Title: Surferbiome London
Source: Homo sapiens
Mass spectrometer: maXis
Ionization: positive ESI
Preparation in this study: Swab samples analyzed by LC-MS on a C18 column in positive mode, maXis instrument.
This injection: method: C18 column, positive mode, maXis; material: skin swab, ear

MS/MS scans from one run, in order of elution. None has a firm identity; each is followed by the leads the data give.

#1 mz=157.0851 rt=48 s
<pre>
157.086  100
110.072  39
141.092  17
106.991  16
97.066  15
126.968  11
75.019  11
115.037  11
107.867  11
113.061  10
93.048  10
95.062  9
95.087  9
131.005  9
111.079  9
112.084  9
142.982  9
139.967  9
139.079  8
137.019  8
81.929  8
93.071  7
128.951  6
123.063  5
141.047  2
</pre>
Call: Best ion formula, uncertain: C8H13O3+. This scan alone may not settle the call.

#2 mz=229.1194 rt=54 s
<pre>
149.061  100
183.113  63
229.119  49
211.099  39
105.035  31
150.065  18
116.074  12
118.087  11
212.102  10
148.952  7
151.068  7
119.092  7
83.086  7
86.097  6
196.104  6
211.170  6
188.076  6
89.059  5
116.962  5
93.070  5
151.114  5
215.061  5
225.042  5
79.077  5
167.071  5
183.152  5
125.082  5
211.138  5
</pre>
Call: Best ion formula, uncertain: C10H17N2O4+. This spectrum alone may not be enough to confirm it.

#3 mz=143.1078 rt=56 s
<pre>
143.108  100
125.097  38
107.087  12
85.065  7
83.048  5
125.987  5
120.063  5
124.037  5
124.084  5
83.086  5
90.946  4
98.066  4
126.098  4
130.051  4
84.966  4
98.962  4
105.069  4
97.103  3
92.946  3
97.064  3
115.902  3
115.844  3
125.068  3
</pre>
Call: Neutral losses: H2O to 125.097, 2 H2O to 107.087, C2H4O2 to 83.086. Low-mass fragments fit 83.086 C6H11+.

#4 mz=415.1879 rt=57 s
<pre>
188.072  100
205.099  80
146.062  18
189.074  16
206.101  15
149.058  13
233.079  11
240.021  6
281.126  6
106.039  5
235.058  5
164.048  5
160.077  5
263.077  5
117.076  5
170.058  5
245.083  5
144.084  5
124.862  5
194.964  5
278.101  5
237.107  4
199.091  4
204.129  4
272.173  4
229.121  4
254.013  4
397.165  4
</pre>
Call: Best ion formula, uncertain: C22H27N2O6+.

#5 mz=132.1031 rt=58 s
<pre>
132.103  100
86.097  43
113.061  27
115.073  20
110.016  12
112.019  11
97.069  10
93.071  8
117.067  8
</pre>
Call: Neutral losses: CH2O2 to 86.097. Low-mass fragments fit 86.097 C5H12N+. Often a marker: 86.097 (leucine or isoleucine immonium); isomers are possible.

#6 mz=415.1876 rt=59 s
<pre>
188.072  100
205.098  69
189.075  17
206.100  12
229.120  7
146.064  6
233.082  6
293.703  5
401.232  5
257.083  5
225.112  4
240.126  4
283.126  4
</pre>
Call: C22H27N2O6+; most likely C22H26N2O6 as [M+H]+. No structure assigned.

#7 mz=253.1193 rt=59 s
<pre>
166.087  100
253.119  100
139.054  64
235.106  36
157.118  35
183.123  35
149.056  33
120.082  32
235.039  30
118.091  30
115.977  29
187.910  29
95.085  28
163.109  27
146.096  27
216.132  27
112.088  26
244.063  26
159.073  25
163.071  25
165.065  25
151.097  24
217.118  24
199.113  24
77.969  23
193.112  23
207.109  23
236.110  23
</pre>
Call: Low-mass fragments fit 146.096 C10H12N+, 95.085 C7H11+.

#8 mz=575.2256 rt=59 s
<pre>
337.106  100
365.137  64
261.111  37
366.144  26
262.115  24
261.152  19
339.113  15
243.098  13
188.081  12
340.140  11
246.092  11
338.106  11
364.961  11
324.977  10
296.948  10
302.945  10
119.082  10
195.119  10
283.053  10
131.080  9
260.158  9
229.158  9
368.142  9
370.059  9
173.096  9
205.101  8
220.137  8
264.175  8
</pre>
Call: C31H36NaO9+; most likely C31H36O9 as [M+Na]+. No structure assigned. This scan alone may not settle the call.
Peak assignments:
173.096 C12H13O+
205.101 C16H13+
229.158 C16H21O+
243.098 C13H16NaO3+
261.111 C15H17O4+
262.115 C13H19NaO4+•
337.106 C20H17O5+
365.137 C22H21O5+
